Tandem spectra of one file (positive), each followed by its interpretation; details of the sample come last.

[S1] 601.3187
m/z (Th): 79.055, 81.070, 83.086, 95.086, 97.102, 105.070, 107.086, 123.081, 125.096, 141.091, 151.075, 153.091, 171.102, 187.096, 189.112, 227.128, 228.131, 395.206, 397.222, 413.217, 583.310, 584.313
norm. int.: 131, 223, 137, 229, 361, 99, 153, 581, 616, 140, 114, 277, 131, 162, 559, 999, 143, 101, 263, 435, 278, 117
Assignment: Ion C30H49O12+, likely [M+H]+ of C30H48O12; structure open. This scan alone may not settle the call. Elutes at 4.8 min.
Peak assignments: m/z 79.055 C6H7+; m/z 81.070 C6H9+; m/z 83.086 C6H11+; m/z 95.086 C7H11+; m/z 97.102 C7H13+; m/z 105.070 C8H9+; m/z 107.086 C8H11+; m/z 123.081 C8H11O+; m/z 125.096 C8H13O+; m/z 141.091 C8H13O2+; m/z 151.075 C9H11O2+; m/z 153.091 C9H13O2+; m/z 171.102 C9H15O3+; m/z 187.096 C9H15O4+; m/z 189.112 C9H17O4+; m/z 227.128 C12H19O4+; m/z 395.206 C21H31O7+; m/z 397.222 C21H33O7+; m/z 413.217 C21H33O8+ (loss of C9H16O4); m/z 583.310 C30H47O11+ (loss of H2O)

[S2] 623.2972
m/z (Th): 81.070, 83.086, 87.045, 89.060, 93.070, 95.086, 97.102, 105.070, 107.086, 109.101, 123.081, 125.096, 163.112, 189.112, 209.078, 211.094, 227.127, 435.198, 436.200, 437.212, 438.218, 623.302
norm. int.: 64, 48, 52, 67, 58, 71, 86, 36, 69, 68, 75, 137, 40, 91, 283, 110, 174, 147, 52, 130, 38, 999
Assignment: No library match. Formula: undetermined. Small ions: 163.112 C11H15O+, 125.096 C8H13O+, 123.081 C8H11O+, 109.101 C8H13+, 107.086 C8H11+, 105.070 C8H9+, 97.102 C7H13+, 95.086 C7H11+, 93.070 C7H9+, 89.060 C4H9O2+, 87.045 C4H7O2+, 83.086 C6H11+, 81.070 C6H9+. Commonly read as 89.060 (polyethylene glycol unit), though other structures fit. Elutes at 4.8 min.

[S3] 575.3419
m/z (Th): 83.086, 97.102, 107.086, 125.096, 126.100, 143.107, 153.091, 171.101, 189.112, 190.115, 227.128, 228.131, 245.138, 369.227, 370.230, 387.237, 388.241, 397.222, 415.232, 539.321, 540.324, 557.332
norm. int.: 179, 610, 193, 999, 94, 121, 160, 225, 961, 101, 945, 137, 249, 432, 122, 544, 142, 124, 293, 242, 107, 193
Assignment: Best ion formula, uncertain: C29H51O11+. Elutes at 4.8 min.
Peak assignments: m/z 83.086 C6H11+; m/z 97.102 C7H13+; m/z 107.086 C8H11+; m/z 125.096 C8H13O+; m/z 143.107 C8H15O2+; m/z 153.091 C9H13O2+; m/z 171.101 C9H15O3+; m/z 189.112 C9H17O4+; m/z 227.128 C12H19O4+; m/z 245.138 C12H21O5+; m/z 369.227 C20H33O6+; m/z 387.237 C20H35O7+ (loss of C9H16O4); m/z 397.222 C21H33O7+ (loss of C8H18O4); m/z 415.232 C21H35O8+ (loss of C8H16O3); m/z 539.321 C29H47O9+ (loss of 2 H2O); m/z 557.332 C29H49O10+ (loss of H2O)

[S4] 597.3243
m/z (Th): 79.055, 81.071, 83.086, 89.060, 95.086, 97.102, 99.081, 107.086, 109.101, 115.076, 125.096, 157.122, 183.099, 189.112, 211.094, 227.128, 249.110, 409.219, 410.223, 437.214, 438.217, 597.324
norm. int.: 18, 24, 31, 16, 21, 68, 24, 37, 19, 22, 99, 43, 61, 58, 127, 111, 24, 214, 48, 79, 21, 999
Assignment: Best ion formula, uncertain: C29H50NaO11+. Elutes at 4.8 min.
Peak assignments: m/z 79.055 C6H7+; m/z 81.071 C6H9+; m/z 83.086 C6H11+; m/z 89.060 C4H9O2+; m/z 95.086 C7H11+; m/z 97.102 C7H13+; m/z 99.081 C6H11O+; m/z 107.086 C8H11+; m/z 109.101 C8H13+; m/z 115.076 C6H11O2+; m/z 125.096 C8H13O+; m/z 157.122 C9H17O2+; m/z 183.099 C8H16NaO3+; m/z 189.112 C9H17O4+; m/z 211.094 C9H16NaO4+; m/z 227.128 C12H19O4+; m/z 249.110 C12H18NaO4+; m/z 409.219 C20H34NaO7+ (loss of C9H16O4); m/z 437.214 C21H34NaO8+ (loss of C8H16O3); m/z 597.324 C29H50NaO11+ (precursor)

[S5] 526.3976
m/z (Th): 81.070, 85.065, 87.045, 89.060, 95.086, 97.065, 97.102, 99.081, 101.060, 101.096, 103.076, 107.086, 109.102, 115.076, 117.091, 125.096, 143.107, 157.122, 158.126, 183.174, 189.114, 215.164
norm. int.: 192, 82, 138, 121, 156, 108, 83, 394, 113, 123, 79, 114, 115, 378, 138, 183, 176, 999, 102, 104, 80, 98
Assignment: Best ion formula, uncertain: C26H56NO9+. This ion alone may not settle the call. Elutes at 4.8 min.
Peak assignments: m/z 81.070 C6H9+; m/z 85.065 C5H9O+; m/z 87.045 C4H7O2+; m/z 89.060 C4H9O2+; m/z 95.086 C7H11+; m/z 97.065 C6H9O+; m/z 97.102 C7H13+; m/z 99.081 C6H11O+; m/z 101.060 C5H9O2+; m/z 101.096 C6H13O+; m/z 103.076 C5H11O2+; m/z 107.086 C8H11+; m/z 109.102 C8H13+; m/z 115.076 C6H11O2+; m/z 117.091 C6H13O2+; m/z 125.096 C8H13O+; m/z 143.107 C8H15O2+; m/z 157.122 C9H17O2+; m/z 183.174 C12H23O+; m/z 215.164 C12H23O3+

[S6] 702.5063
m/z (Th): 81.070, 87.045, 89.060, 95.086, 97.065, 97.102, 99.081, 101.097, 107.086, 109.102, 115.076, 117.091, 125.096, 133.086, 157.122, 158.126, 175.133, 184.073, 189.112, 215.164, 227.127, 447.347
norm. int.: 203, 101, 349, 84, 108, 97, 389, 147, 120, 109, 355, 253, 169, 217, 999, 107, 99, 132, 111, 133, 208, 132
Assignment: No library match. Candidate ion formulas, none certain: C38H73NO8P+, score 0.75. If right, neutral C38H72NO8P, [M+H]+. Assuming C38H73NO8P+: fragment formulas: 447.347 C28H47O4+, 227.127 C12H19O4+, 215.164 C12H23O3+, 189.112 C9H17O4+, 184.073 C5H15NO4P+, 175.133 C9H19O3+, 157.122 C9H17O2+, 125.096 C8H13O+, 117.091 C6H13O2+, 115.076 C6H11O2+, 109.102 C8H13+, 107.086 C8H11+, 101.097 C6H13O+, 99.081 C6H11O+, 97.102 C7H13+, 97.065 C6H9O+, 95.086 C7H11+, 87.045 C4H7O2+, 81.070 C6H9+. Elutes at 4.8 min.

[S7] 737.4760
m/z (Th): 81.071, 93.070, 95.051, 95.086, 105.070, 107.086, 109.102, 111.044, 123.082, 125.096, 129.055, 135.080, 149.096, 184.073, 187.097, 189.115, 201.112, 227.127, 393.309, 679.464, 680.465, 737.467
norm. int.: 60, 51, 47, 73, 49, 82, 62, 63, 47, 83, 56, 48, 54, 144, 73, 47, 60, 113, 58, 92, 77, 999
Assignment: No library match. Formula: undetermined. Small ions: 149.096 C10H13O+, 129.055 C6H9O3+, 125.096 C8H13O+, 111.044 C6H7O2+, 109.102 C8H13+, 107.086 C8H11+, 105.070 C8H9+, 95.086 C7H11+, 93.070 C7H9+, 81.071 C6H9+. Elutes at 4.9 min.

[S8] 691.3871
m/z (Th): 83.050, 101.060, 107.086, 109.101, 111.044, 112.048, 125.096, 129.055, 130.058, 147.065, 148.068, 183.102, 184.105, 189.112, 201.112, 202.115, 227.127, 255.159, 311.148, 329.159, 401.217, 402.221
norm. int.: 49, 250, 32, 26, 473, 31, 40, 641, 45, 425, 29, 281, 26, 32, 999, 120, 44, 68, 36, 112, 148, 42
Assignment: Best ion formula, uncertain: C34H59O14+. This ion alone may not settle the call. Elutes at 4.9 min.
Peak assignments: m/z 83.050 C5H7O+; m/z 101.060 C5H9O2+; m/z 111.044 C6H7O2+; m/z 129.055 C6H9O3+; m/z 147.065 C6H11O4+; m/z 183.102 C10H15O3+; m/z 201.112 C10H17O4+; m/z 227.127 C12H19O4+; m/z 255.159 C14H23O4+; m/z 329.159 C16H25O7+; m/z 401.217 C20H33O8+

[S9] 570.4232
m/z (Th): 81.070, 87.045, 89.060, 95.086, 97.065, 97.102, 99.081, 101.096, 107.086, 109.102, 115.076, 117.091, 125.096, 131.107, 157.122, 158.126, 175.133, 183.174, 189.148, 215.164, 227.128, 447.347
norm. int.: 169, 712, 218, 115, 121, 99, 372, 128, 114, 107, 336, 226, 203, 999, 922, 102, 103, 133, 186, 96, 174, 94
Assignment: Best ion formula, uncertain: C28H60NO10+. This ion alone may not settle the call. Elutes at 4.9 min.
Peak assignments: m/z 81.070 C6H9+; m/z 87.045 C4H7O2+; m/z 89.060 C4H9O2+; m/z 95.086 C7H11+; m/z 97.065 C6H9O+; m/z 97.102 C7H13+; m/z 99.081 C6H11O+; m/z 101.096 C6H13O+; m/z 107.086 C8H11+; m/z 109.102 C8H13+; m/z 115.076 C6H11O2+; m/z 117.091 C6H13O2+; m/z 125.096 C8H13O+; m/z 131.107 C7H15O2+; m/z 157.122 C9H17O2+; m/z 175.133 C9H19O3+; m/z 183.174 C12H23O+; m/z 189.148 C10H21O3+; m/z 215.164 C12H23O3+; m/z 227.128 C12H19O4+

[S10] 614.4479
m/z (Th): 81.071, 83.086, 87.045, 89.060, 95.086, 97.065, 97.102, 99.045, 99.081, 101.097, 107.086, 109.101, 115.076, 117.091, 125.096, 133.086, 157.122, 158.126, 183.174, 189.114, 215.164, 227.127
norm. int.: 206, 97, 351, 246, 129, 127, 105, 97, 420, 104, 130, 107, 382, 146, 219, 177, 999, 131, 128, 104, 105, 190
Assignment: Best ion formula, uncertain: C30H64NO11+. This scan alone may not settle the call. Elutes at 4.9 min.
Peak assignments: m/z 81.071 C6H9+; m/z 83.086 C6H11+; m/z 87.045 C4H7O2+; m/z 89.060 C4H9O2+; m/z 95.086 C7H11+; m/z 97.065 C6H9O+; m/z 97.102 C7H13+; m/z 99.045 C5H7O2+; m/z 99.081 C6H11O+; m/z 107.086 C8H11+; m/z 109.101 C8H13+; m/z 115.076 C6H11O2+; m/z 117.091 C6H13O2+; m/z 125.096 C8H13O+; m/z 133.086 C6H13O3+; m/z 157.122 C9H17O2+; m/z 183.174 C12H23O+; m/z 189.114 C12H15NO+•; m/z 215.164 C12H23O3+; m/z 227.127 C12H19O4+

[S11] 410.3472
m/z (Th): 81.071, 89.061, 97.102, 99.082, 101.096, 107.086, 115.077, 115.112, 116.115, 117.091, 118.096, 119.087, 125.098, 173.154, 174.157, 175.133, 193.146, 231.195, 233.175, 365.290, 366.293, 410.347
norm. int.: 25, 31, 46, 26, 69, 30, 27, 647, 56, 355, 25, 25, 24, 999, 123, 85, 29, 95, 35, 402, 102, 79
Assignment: Best ion formula, uncertain: C21H48NO6+. This scan alone may not settle the call. Elutes at 4.9 min.
Peak assignments: m/z 97.102 C7H13+; m/z 101.096 C6H13O+; m/z 115.112 C7H15O+; m/z 117.091 C6H13O2+; m/z 173.154 C10H21O2+; m/z 175.133 C9H19O3+; m/z 365.290 C19H41O6+ (loss of C2H7N); m/z 410.347 C21H48NO6+ (precursor)
Chance of each structure for C21H44O6 [M+NH4]+: 2-[2-[2-[2-(2-undecoxyethoxy)ethoxy]ethoxy]ethoxy]ethanol, CCCCCCCCCCCOCCOCCOCCOCCOCCO 0.40; CC(C)CCCCCCCCOCCOCCOCCOCCOCCO 0.03; not listed 0.57

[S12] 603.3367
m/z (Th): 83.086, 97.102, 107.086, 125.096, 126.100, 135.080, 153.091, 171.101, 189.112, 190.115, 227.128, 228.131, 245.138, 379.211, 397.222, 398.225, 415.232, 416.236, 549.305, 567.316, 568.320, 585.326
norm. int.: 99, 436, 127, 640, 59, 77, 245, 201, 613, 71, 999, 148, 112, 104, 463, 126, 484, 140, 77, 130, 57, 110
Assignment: Best ion formula, uncertain: C30H51O12+. Elutes at 4.9 min.
Peak assignments: m/z 83.086 C6H11+; m/z 97.102 C7H13+; m/z 107.086 C8H11+; m/z 125.096 C8H13O+; m/z 135.080 C9H11O+; m/z 153.091 C9H13O2+; m/z 171.101 C9H15O3+; m/z 189.112 C9H17O4+; m/z 227.128 C12H19O4+; m/z 245.138 C12H21O5+; m/z 379.211 C21H31O6+; m/z 397.222 C21H33O7+; m/z 415.232 C21H35O8+ (loss of C9H16O4); m/z 549.305 C30H45O9+ (loss of 3 H2O); m/z 567.316 C30H47O10+ (loss of 2 H2O); m/z 585.326 C30H49O11+ (loss of H2O)

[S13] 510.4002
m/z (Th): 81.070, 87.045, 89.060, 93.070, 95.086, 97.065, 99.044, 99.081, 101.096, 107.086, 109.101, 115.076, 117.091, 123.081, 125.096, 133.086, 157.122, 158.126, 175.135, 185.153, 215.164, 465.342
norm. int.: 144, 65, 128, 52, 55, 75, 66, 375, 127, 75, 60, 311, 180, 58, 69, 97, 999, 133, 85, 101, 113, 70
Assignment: Best ion formula, uncertain: C26H56NO8+. The call may need more than this one scan. Elutes at 4.9 min.
Peak assignments: m/z 81.070 C6H9+; m/z 87.045 C4H7O2+; m/z 89.060 C4H9O2+; m/z 93.070 C7H9+; m/z 95.086 C7H11+; m/z 97.065 C6H9O+; m/z 99.044 C5H7O2+; m/z 99.081 C6H11O+; m/z 101.096 C6H13O+; m/z 107.086 C8H11+; m/z 109.101 C8H13+; m/z 115.076 C6H11O2+; m/z 117.091 C6H13O2+; m/z 123.081 C8H11O+; m/z 125.096 C8H13O+; m/z 133.086 C6H13O3+; m/z 157.122 C9H17O2+; m/z 185.153 C11H21O2+; m/z 215.164 C12H23O3+; m/z 465.342 C24H49O8+ (loss of C2H7N)

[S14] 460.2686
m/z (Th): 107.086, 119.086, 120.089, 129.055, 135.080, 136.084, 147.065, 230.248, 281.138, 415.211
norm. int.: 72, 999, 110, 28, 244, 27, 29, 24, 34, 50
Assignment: Best ion formula, uncertain: C26H38NO6+. This scan alone may not settle the call. Elutes at 4.9 min.
Peak assignments: m/z 107.086 C8H11+; m/z 119.086 C9H11+; m/z 135.080 C9H11O+; m/z 415.211 C24H31O6+ (loss of C2H7N)

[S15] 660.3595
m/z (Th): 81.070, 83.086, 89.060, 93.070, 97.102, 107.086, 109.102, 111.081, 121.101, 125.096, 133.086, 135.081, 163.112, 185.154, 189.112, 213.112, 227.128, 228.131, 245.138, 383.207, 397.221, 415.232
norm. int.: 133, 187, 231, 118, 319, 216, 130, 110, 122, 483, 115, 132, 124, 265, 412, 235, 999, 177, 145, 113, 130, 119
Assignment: Best ion formula, uncertain: C32H54NO13+. The call may need more than this one scan. Elutes at 4.9 min.
Peak assignments: m/z 81.070 C6H9+; m/z 83.086 C6H11+; m/z 89.060 C4H9O2+; m/z 93.070 C7H9+; m/z 97.102 C7H13+; m/z 107.086 C8H11+; m/z 109.102 C8H13+; m/z 111.081 C7H11O+; m/z 121.101 C9H13+; m/z 125.096 C8H13O+; m/z 133.086 C6H13O3+; m/z 135.081 C9H11O+; m/z 163.112 C11H15O+; m/z 185.154 C11H21O2+; m/z 189.112 C9H17O4+; m/z 213.112 C11H17O4+; m/z 227.128 C12H19O4+; m/z 245.138 C12H21O5+; m/z 383.207 C20H31O7+; m/z 397.221 C21H33O7+; m/z 415.232 C21H35O8+

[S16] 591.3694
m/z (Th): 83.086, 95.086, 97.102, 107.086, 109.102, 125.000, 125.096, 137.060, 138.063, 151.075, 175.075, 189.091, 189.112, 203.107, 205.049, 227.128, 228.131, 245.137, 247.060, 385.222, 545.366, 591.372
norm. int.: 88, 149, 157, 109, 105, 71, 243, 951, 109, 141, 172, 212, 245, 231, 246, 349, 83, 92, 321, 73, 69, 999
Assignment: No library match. Formula: undetermined. Small ions: 125.096 C8H13O+, 109.102 C8H13+, 107.086 C8H11+, 97.102 C7H13+, 95.086 C7H11+, 83.086 C6H11+. Elutes at 4.9 min.

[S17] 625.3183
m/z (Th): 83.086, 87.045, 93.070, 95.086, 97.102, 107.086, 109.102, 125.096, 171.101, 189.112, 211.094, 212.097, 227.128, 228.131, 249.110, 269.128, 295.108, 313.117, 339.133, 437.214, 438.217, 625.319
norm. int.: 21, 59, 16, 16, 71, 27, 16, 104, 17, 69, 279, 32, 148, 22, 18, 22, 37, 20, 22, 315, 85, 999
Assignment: Best ion formula, uncertain: C30H50NaO12+. Elutes at 4.9 min.
Peak assignments: m/z 83.086 C6H11+; m/z 87.045 C4H7O2+; m/z 93.070 C7H9+; m/z 95.086 C7H11+; m/z 97.102 C7H13+; m/z 107.086 C8H11+; m/z 109.102 C8H13+; m/z 125.096 C8H13O+; m/z 171.101 C9H15O3+; m/z 189.112 C9H17O4+; m/z 211.094 C9H16NaO4+; m/z 227.128 C12H19O4+; m/z 249.110 C12H18NaO4+; m/z 437.214 C21H34NaO8+ (loss of C9H16O4); m/z 625.319 C30H50NaO12+ (precursor)

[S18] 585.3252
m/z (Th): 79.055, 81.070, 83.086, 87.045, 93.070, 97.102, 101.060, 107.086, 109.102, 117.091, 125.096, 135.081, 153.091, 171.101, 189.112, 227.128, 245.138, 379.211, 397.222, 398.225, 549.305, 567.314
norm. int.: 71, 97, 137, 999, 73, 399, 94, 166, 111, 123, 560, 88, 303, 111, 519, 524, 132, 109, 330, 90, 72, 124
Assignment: Best ion formula, uncertain: C30H49O11+. Elutes at 4.9 min.
Peak assignments: m/z 79.055 C6H7+; m/z 81.070 C6H9+; m/z 83.086 C6H11+; m/z 87.045 C4H7O2+; m/z 93.070 C7H9+; m/z 97.102 C7H13+; m/z 101.060 C5H9O2+; m/z 107.086 C8H11+; m/z 109.102 C8H13+; m/z 117.091 C6H13O2+; m/z 125.096 C8H13O+; m/z 135.081 C9H11O+; m/z 153.091 C9H13O2+; m/z 171.101 C9H15O3+; m/z 189.112 C9H17O4+; m/z 227.128 C12H19O4+; m/z 245.138 C12H21O5+; m/z 379.211 C21H31O6+; m/z 397.222 C21H33O7+ (loss of C9H16O4); m/z 549.305 C30H45O9+ (loss of 2 H2O)

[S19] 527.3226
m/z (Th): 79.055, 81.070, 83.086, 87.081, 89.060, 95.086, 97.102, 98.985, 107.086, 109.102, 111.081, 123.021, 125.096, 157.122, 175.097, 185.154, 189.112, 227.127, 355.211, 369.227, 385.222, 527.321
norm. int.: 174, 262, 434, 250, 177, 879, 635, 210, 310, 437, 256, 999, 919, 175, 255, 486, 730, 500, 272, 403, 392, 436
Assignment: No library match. Formula: undetermined. Small ions: 125.096 C8H13O+, 111.081 C7H11O+, 109.102 C8H13+, 107.086 C8H11+, 97.102 C7H13+, 95.086 C7H11+, 89.060 C4H9O2+, 87.081 C5H11O+, 83.086 C6H11+, 81.070 C6H9+, 79.055 C6H7+. Commonly read as 89.060 (polyethylene glycol unit), though other structures fit. Elutes at 4.9 min.

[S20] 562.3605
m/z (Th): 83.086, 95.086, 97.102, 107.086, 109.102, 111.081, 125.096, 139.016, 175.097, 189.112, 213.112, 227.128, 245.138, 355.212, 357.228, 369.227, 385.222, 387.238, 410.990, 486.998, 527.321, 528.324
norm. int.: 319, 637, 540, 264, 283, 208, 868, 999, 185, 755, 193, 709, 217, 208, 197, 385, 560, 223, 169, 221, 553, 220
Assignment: Best ion formula, uncertain: C28H52NO10+. Elutes at 4.9 min.
Peak assignments: m/z 83.086 C6H11+; m/z 95.086 C7H11+; m/z 97.102 C7H13+; m/z 107.086 C8H11+; m/z 109.102 C8H13+; m/z 111.081 C7H11O+; m/z 125.096 C8H13O+; m/z 175.097 C8H15O4+; m/z 189.112 C9H17O4+; m/z 213.112 C11H17O4+; m/z 227.128 C12H19O4+; m/z 245.138 C12H21O5+; m/z 355.212 C19H31O6+; m/z 357.228 C19H33O6+; m/z 369.227 C20H33O6+ (loss of C8H19NO4); m/z 385.222 C20H33O7+ (loss of C8H19NO3); m/z 387.238 C20H35O7+ (loss of C8H17NO3); m/z 527.321 C28H47O9+ (loss of H2O + NH3)

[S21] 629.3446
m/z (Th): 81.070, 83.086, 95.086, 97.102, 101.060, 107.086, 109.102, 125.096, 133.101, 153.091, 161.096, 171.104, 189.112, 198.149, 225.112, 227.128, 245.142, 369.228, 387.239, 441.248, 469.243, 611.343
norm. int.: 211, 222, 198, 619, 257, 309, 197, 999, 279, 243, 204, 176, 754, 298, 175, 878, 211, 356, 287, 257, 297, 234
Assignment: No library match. Formula: undetermined. Small ions: 133.101 C10H13+, 125.096 C8H13O+, 109.102 C8H13+, 107.086 C8H11+, 101.060 C5H9O2+, 97.102 C7H13+, 95.086 C7H11+, 83.086 C6H11+, 81.070 C6H9+. Elutes at 4.9 min.

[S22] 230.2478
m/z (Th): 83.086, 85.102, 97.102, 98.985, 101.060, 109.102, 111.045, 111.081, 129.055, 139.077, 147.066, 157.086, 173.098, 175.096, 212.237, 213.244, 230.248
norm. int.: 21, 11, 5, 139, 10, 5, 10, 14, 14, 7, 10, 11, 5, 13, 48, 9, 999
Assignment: Ion C14H32NO+, likely [M+H]+ of C14H31NO; structure open. Elutes at 4.9 min.

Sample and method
Listed for the study as a whole: Homo sapiens, environmental samples
MS platform: Orbitrap (Q-Exactive)
Study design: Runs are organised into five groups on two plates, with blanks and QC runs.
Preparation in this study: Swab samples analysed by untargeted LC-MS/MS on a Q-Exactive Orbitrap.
Sample metadata: material: swab
